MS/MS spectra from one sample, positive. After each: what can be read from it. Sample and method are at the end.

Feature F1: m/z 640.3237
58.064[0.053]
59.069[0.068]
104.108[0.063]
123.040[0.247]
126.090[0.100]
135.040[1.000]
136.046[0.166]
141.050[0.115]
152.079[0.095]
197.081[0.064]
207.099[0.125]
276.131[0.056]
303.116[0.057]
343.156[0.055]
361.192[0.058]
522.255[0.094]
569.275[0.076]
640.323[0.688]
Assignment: Low-mass fragments fit 104.108 C5H14NO+, 58.064 C3H8N+. Formula: undetermined. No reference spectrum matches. Eluted at 10.6 min.

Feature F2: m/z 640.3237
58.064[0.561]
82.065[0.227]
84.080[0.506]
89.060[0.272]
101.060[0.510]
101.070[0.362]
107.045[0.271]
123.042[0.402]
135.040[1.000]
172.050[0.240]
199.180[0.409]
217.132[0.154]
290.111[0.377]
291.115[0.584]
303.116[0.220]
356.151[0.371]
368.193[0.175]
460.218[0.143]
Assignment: Low-mass fragments fit 101.070 C4H9N2O+, 101.060 C5H9O2+, 89.060 C4H9O2+, 84.080 C5H10N+, 82.065 C5H8N+, 58.064 C3H8N+. Commonly read as 89.060 (polyethylene glycol unit), 84.080 (lysine or pipecolate immonium), though other structures fit. Formula: undetermined. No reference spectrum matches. Eluted at 10.6 min.

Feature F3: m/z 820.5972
55.054[0.099] = C4H7+
57.071[0.576] = C4H9+
69.070[0.220] = C5H9+
71.085[0.306] = C5H11+
73.065[0.477] = C4H9O+
84.087[0.085]
85.101[0.305] = C6H13+
87.044[0.211] = C4H7O2+
88.048[0.058]
89.059[1.000] = C4H9O2+
90.062[0.191]
91.074[0.155]
97.100[0.154] = C7H13+
133.086[0.076] = C6H13O3+
371.031[0.085]
379.291[0.042]
453.205[0.066]
734.446[0.089]
Assignment: Tentative composition C40H86NO15+. Eluted at 10.6 min.
Candidates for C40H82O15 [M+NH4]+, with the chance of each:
  CCCCCCCCCCCCOCCOCCOCCOCCOCCOCCOCCOCCOCCOCCOCCOCCOCCOCCO: 0.36
  CCCCCCCCCCOCCOCCOCCOCCOCCOCCOCCOCCOCCOCCOCCOCCOCCOCCOCC (in silico): 0.03
  other: 0.61

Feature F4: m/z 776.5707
57.068[0.059]
71.086[0.064] = C5H11+
73.065[0.081] = C4H9O+
89.059[0.471] = C4H9O2+
117.075[0.057]
131.067[0.076]
133.085[0.297]
177.110[0.164]
179.111[0.080]
257.248[0.122] = C16H33O2+
301.273[0.061] = C18H37O3+
371.233[0.057]
437.324[0.050]
539.415[0.052] = C28H59O9+
759.544[0.361] = C38H79O14+ loss of NH3
760.549[0.099]
761.552[0.117]
776.571[1.000] = precursor
Assignment: Tentatively CCCCCCCCCCCCOCCOCCOCCOCCOCCOCCOCCOCCOCCOCCOCCOCCOCCO or a related isomer (C38H78O14, [M+NH4]+). A better scan would help confirm this. Eluted at 10.6 min.
Candidates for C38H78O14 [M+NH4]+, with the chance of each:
  CCCCCCCCCCCCOCCOCCOCCOCCOCCOCCOCCOCCOCCOCCOCCOCCOCCO: 0.63
  other: 0.37

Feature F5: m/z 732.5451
57.069[0.073] = C4H9+
71.085[0.067] = C5H11+
89.059[0.457] = C4H9O2+
117.091[0.072] = C6H13O2+
133.085[0.395] = C6H13O3+
134.087[0.156]
157.085[0.068]
176.097[0.061]
177.112[0.192] = C8H17O4+
221.140[0.099] = C13H19NO2+•
303.275[0.075]
478.376[0.076]
691.392[0.181]
692.885[0.073]
710.369[0.167]
715.516[0.366] = C36H75O13+ loss of NH3
716.519[0.384] = C35H74NO13+ loss of CH4
732.545[1.000] = precursor
Assignment: Tentative composition C36H78NO13+. Class: Organooxygen compounds. Eluted at 10.6 min.

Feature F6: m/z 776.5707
55.054[0.128] = C4H7+
57.070[0.480] = C4H9+
71.086[0.394] = C5H11+
73.064[0.102] = C4H9O+
83.083[0.068]
85.100[0.265] = C6H13+
87.043[0.083] = C4H7O2+
89.059[1.000] = C4H9O2+
113.131[0.088]
133.084[0.243]
341.073[0.039]
396.206[0.068]
528.195[0.091]
549.281[0.053]
580.288[0.066]
581.286[0.087]
591.327[0.044]
665.341[0.052]
Assignment: Ion C38H82NO14+, likely [M+NH4]+ of C38H78O14; structure open. Class: Organooxygen compounds. Eluted at 10.7 min.
Candidates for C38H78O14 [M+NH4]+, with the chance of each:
  CCCCCCCCCCCCOCCOCCOCCOCCOCCOCCOCCOCCOCCOCCOCCOCCOCCO: 0.47
  other: 0.53

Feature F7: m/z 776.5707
73.065[0.208] = C4H9O+
87.046[0.113]
89.059[0.845] = C4H9O2+
133.083[0.347]
177.087[0.139]
177.114[0.098] = C11H15NO+•
219.120[0.076]
221.136[0.107]
223.151[0.098]
257.249[0.081] = C16H33O2+
301.275[0.209] = C18H37O3+
667.857[0.144]
715.517[0.087] = C36H75O13+ loss of C2H7NO
717.528[0.099]
734.333[0.072]
759.544[0.122] = C38H79O14+ loss of NH3
760.546[0.258]
776.571[1.000] = precursor
Assignment: Likely CCCCCCCCCCCCOCCOCCOCCOCCOCCOCCOCCOCCOCCOCCOCCOCCOCCO or a close isomer (C38H78O14, [M+NH4]+). Eluted at 10.7 min.
Candidates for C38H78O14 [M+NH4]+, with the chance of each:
  CCCCCCCCCCCCOCCOCCOCCOCCOCCOCCOCCOCCOCCOCCOCCOCCOCCO: 0.71
  other: 0.29

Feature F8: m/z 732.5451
57.069[0.264] = C4H9+
71.086[0.560] = C5H11+
73.065[0.253] = C4H9O+
73.092[0.053]
83.085[0.053] = C6H11+
85.100[0.157] = C6H13+
87.044[0.108] = C4H7O2+
89.059[1.000] = C4H9O2+
99.115[0.063]
111.115[0.089]
113.058[0.094]
131.068[0.073]
133.085[0.736] = C6H13O3+
177.111[0.128] = C8H17O4+
180.128[0.065]
625.839[0.055]
691.895[0.081]
696.902[0.056]
Assignment: Ion C36H78NO13+, likely [M+NH4]+ of C36H74O13; structure open. Class: Organooxygen compounds. Eluted at 10.7 min.
Candidates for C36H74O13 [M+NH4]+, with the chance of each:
  CCCCCCCCCCCCOCCOCCOCCOCCOCCOCCOCCOCCOCCOCCOCCOCCO: 0.46
  other: 0.54

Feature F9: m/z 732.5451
55.054[0.091] = C4H7+
57.070[0.390] = C4H9+
59.047[0.201]
71.086[0.286] = C5H11+
85.100[0.106] = C6H13+
87.043[0.118]
89.060[1.000] = C4H9O2+
90.063[0.171]
101.077[0.134]
124.095[0.090]
133.086[0.101] = C6H13O3+
184.074[0.144] = C9H12O4+•
365.147[0.152]
455.154[0.138]
545.301[0.050]
575.348[0.067]
602.426[0.043]
622.205[0.070]
Assignment: Ion C36H78NO13+, likely [M+NH4]+ of C36H74O13; structure open. Class: Organooxygen compounds. Eluted at 10.7 min.
Candidates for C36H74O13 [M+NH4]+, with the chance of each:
  CCCCCCCCCCCCOCCOCCOCCOCCOCCOCCOCCOCCOCCOCCOCCOCCO: 0.38
  other: 0.62

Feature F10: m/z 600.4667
57.070[0.085] = C4H9+
71.085[0.113] = C5H11+
85.100[0.146]
89.059[0.898] = C4H9O2+
99.114[0.063]
117.091[0.140] = C6H13O2+
133.085[1.000]
134.088[0.087]
177.112[0.275] = C8H17O4+
213.220[0.084] = C14H29O+
221.137[0.158] = C10H21O5+
257.248[0.310] = C16H33O2+
265.163[0.086] = C12H25O6+
302.277[0.109]
415.249[0.079]
583.440[0.375] = C30H63O10+ loss of NH3
584.441[0.130]
600.465[0.385] = precursor
Assignment: The ion is C30H66NO10+. A better scan would help confirm this. Eluted at 10.7 min.

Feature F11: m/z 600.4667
57.070[0.125] = C4H9+
71.085[0.158] = C5H11+
85.100[0.087]
87.043[0.061] = C4H7O2+
89.059[1.000] = C4H9O2+
133.084[0.435]
134.090[0.070]
177.111[0.246] = C8H17O4+
223.149[0.063] = C17H19+
257.247[0.066] = C16H33O2+
258.247[0.084]
265.166[0.075]
301.272[0.198] = C18H37O3+
304.690[0.061]
415.252[0.096] = C18H39O10+ loss of C12H27N
583.442[0.395] = C30H63O10+ loss of NH3
584.440[0.184]
600.463[0.399] = precursor
Assignment: Likely Polidocanol, CCCCCCCCCCCCOCCOCCOCCOCCOCCOCCOCCOCCOCCO or a close isomer (C30H62O10, [M+NH4]+). Class: Organooxygen compounds. Eluted at 10.8 min.
Candidates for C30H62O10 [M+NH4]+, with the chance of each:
  Polidocanol, CCCCCCCCCCCCOCCOCCOCCOCCOCCOCCOCCOCCOCCO: 0.77
  other: 0.23

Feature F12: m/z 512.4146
57.070[0.191] = C4H9+
69.068[0.076]
71.085[0.175] = C5H11+
73.066[0.046] = C4H9O+
85.100[0.117] = C6H13+
89.059[1.000] = C4H9O2+
90.062[0.055]
133.085[0.539] = C6H13O3+
169.194[0.128]
177.112[0.174] = C8H17O4+
195.123[0.052] = C8H19O5+
239.151[0.074]
257.245[0.099]
283.172[0.067]
327.200[0.117] = C14H31O8+ loss of C12H27N
495.389[0.228] = C26H55O8+ loss of NH3
496.389[0.139]
512.413[0.058] = precursor
Assignment: Tentatively Dodecylheptaglycol, CCCCCCCCCCCCOCCOCCOCCOCCOCCOCCOCCO or a related isomer (C26H54O8, [M+NH4]+). Eluted at 10.8 min.
Candidates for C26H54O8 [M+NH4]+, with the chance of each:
  Dodecylheptaglycol, CCCCCCCCCCCCOCCOCCOCCOCCOCCOCCOCCO: 0.66
  other: 0.34

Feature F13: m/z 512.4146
57.071[0.557] = C4H9+
58.073[0.087]
69.070[0.132] = C5H9+
71.086[0.453] = C5H11+
72.089[0.059]
84.043[0.070]
85.101[0.145] = C6H13+
87.044[0.067] = C4H7O2+
89.059[1.000] = C4H9O2+
90.063[0.106]
97.103[0.042]
103.075[0.025]
117.089[0.026]
118.095[0.036]
133.087[0.143] = C6H13O3+
164.090[0.023]
177.110[0.048]
325.211[0.044]
Assignment: Tentatively Dodecylheptaglycol, CCCCCCCCCCCCOCCOCCOCCOCCOCCOCCOCCO or a related isomer (C26H54O8, [M+NH4]+). Class: Organooxygen compounds. Eluted at 10.8 min.
Candidates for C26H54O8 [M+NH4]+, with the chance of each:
  Dodecylheptaglycol, CCCCCCCCCCCCOCCOCCOCCOCCOCCOCCOCCO: 0.52
  other: 0.48

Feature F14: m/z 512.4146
55.052[0.046]
57.070[1.000] = C4H9+
58.064[0.037]
71.086[0.325] = C5H11+
72.088[0.027]
73.065[0.074] = C4H9O+
83.085[0.035]
85.103[0.061]
86.105[0.026]
87.042[0.058]
89.059[0.426] = C4H9O2+
91.060[0.054]
131.089[0.021]
240.175[0.060] = C17H22N+
347.229[0.022]
Assignment: Tentatively Dodecylheptaglycol, CCCCCCCCCCCCOCCOCCOCCOCCOCCOCCOCCO or a related isomer (C26H54O8, [M+NH4]+). Class: Organooxygen compounds. Eluted at 10.8 min.
Candidates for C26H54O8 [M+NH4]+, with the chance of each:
  Dodecylheptaglycol, CCCCCCCCCCCCOCCOCCOCCOCCOCCOCCOCCO: 0.53
  other: 0.47

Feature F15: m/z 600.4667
57.069[0.230] = C4H9+
71.086[0.223] = C5H11+
73.064[0.404]
89.060[1.000] = C4H9O2+
98.105[0.260]
133.085[0.739] = C6H13O3+
177.111[0.166] = C8H17O4+
257.246[0.347] = C16H33O2+
304.235[0.202]
415.251[0.568] = C18H39O10+ loss of C12H27N
456.278[0.149]
487.407[0.165]
495.383[0.178]
583.439[0.624] = C30H63O10+ loss of NH3
584.442[0.328]
585.447[0.192]
586.448[0.186]
600.470[0.378] = precursor
Assignment: Tentatively Polidocanol, CCCCCCCCCCCCOCCOCCOCCOCCOCCOCCOCCOCCOCCO or a related isomer (C30H62O10, [M+NH4]+). Class: Organooxygen compounds. Eluted at 10.9 min.
Candidates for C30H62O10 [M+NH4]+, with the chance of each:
  Polidocanol, CCCCCCCCCCCCOCCOCCOCCOCCOCCOCCOCCOCCOCCO: 0.62
  CCCCCCCOCCOCCOCCOCCOCCOCCOCCOCCOCCOCCCCC: 0.05
  CCCCCCOCCOCCOCCOCCOCCOCCOCCOCCOCCOCCCCCC: 0.04
  CCCCCCCCCCCCC(O)COCCOCCOCCOCCOCCOCCOCCOCCO: 0.03
  other: 0.26

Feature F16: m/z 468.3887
55.055[0.075] = C4H7+
57.070[1.000] = C4H9+
71.083[0.097]
72.089[0.061]
73.062[0.080]
84.080[0.077]
89.060[0.144]
142.074[0.073]
148.046[0.039]
152.901[0.112]
252.063[0.036]
253.121[0.046]
Assignment: Tentatively Hexaethylene glycol monododecyl ether, CCCCCCCCCCCCOCCOCCOCCOCCOCCOCCO or a related isomer (C24H50O7, [M+NH4]+). Class: Organooxygen compounds. Eluted at 10.9 min.
Candidates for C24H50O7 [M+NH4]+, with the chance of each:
  Hexaethylene glycol monododecyl ether, CCCCCCCCCCCCOCCOCCOCCOCCOCCOCCO: 0.53
  other: 0.47

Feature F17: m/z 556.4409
57.070[0.120] = C4H9+
58.064[0.153]
85.100[0.128] = C6H13+
89.059[1.000] = C4H9O2+
97.100[0.114] = C7H13+
101.071[0.123]
133.086[0.921] = C6H13O3+
177.111[0.600]
205.140[0.095]
217.190[0.116]
221.134[0.101]
239.146[0.091]
257.248[0.285] = C16H33O2+
301.270[0.112]
371.230[0.102]
539.412[0.282] = C28H59O9+ loss of NH3
540.419[0.182]
556.439[0.184] = precursor
Assignment: Tentatively Octaethylene glycol monododecyl ether, CCCCCCCCCCCCOCCOCCOCCOCCOCCOCCOCCOCCO or a related isomer (C28H58O9, [M+NH4]+). Eluted at 10.9 min.
Candidates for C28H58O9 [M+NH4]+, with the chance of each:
  Octaethylene glycol monododecyl ether, CCCCCCCCCCCCOCCOCCOCCOCCOCCOCCOCCOCCO: 0.54
  other: 0.46

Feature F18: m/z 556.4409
57.070[1.000] = C4H9+
58.073[0.144]
59.049[0.181] = C3H7O+
70.065[0.186]
71.086[0.552] = C5H11+
73.062[0.107]
87.082[0.065]
88.047[0.123]
89.059[0.575] = C4H9O2+
120.078[0.126]
128.081[0.185]
133.083[0.118]
152.105[0.097]
233.127[0.171]
254.128[0.114]
257.148[0.099]
259.141[0.085]
369.188[0.127]
Assignment: Ion C28H62NO9+, likely [M+NH4]+ of C28H58O9; structure open. Class: Organooxygen compounds. Eluted at 10.9 min.
Candidates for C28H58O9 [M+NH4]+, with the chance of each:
  Octaethylene glycol monododecyl ether, CCCCCCCCCCCCOCCOCCOCCOCCOCCOCCOCCOCCO: 0.50
  CCCCCCOCCOCCOCCOCCOCCOCCOCCOCCOCCCCCC: 0.06
  CCCCCCCCOCCOCCOCCOCCOCCOCCOCCOCCOCCCC: 0.05
  other: 0.39

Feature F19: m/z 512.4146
57.070[0.157] = C4H9+
85.102[0.107]
89.059[1.000] = C4H9O2+
90.064[0.073]
97.100[0.119]
117.091[0.191] = C6H13O2+
127.146[0.066]
133.085[0.815]
169.192[0.075]
177.111[0.276] = C8H17O4+
221.136[0.136]
257.249[0.066]
301.275[0.077]
327.198[0.288]
328.202[0.093]
363.302[0.055]
495.390[0.426] = C26H55O8+ loss of NH3
496.391[0.192]
Assignment: Ion C26H58NO8+, likely [M+NH4]+ of C26H54O8; structure open. A better scan would help confirm this. Eluted at 10.9 min.
Candidates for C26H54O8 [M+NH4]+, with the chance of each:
  Dodecylheptaglycol, CCCCCCCCCCCCOCCOCCOCCOCCOCCOCCOCCO: 0.35
  CCCCCCCOCCOCCOCCOCCOCCOCCOCCOCCCCC: 0.03
  other: 0.62

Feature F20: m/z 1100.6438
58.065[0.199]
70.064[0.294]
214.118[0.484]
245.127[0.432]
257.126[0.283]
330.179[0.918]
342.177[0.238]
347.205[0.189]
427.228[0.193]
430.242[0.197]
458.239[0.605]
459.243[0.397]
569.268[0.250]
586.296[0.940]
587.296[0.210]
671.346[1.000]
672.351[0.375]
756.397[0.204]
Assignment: Low-mass fragments fit 70.064 C4H8N+, 58.065 C3H8N+. Commonly read as 70.064 (proline immonium), though other structures fit. Formula: undetermined. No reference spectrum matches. Eluted at 11.0 min.

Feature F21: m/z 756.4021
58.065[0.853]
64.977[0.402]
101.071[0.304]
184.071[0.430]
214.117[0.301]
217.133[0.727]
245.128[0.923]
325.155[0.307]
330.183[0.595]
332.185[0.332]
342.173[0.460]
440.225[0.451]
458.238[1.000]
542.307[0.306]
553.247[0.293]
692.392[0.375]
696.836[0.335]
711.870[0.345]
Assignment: Low-mass fragments fit 101.071 C4H9N2O+, 58.065 C3H8N+. Formula: undetermined. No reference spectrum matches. Eluted at 11.1 min.

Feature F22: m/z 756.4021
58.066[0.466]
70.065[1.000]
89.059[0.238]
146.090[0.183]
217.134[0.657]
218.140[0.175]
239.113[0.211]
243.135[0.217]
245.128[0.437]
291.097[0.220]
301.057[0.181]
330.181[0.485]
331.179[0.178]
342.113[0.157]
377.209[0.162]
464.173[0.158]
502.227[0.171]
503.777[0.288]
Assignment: Low-mass fragments fit 89.059 C4H9O2+, 70.065 C4H8N+, 58.066 C3H8N+. Commonly read as 89.059 (polyethylene glycol unit), 70.065 (proline immonium), though other structures fit. Formula: undetermined. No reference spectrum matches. Eluted at 11.1 min.

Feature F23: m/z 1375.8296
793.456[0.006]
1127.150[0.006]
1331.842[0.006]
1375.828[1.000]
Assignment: Tentative composition C67H112N14NaO15+. This ion alone may not settle the call. Eluted at 11.1 min.

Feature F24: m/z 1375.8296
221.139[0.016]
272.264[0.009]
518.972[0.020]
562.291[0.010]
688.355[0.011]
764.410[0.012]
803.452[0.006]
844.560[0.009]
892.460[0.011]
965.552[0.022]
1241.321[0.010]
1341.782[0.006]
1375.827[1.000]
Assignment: Tentative composition C67H112N14NaO15+. This ion alone may not settle the call. Eluted at 11.1 min.

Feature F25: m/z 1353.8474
555.285[0.050]
583.383[0.053]
685.362[0.108]
898.471[0.072]
1009.604[0.155]
1114.657[0.095]
1115.653[0.114]
1116.658[0.072]
1137.661[0.175]
1250.743[0.535]
1251.751[0.279]
1252.750[0.116] = C63H102N11O15+ loss of C4H11N3
1253.762[0.101]
1294.377[0.080]
1335.836[0.054] = C67H111N14O14+ loss of H2O
1336.839[0.079] = C67H112N14O14+•
1337.840[0.065]
1353.848[1.000] = precursor
Assignment: Tentative composition C67H113N14O15+. Eluted at 11.2 min.

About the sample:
Organisms in the study include: Tolypocladium inflatum, Tolypocladium geodes, Tolypocladium cylindrosporum, Tolypocladium tundrense
Acquired on: 6545 Q-TOF LC/MS
Preparation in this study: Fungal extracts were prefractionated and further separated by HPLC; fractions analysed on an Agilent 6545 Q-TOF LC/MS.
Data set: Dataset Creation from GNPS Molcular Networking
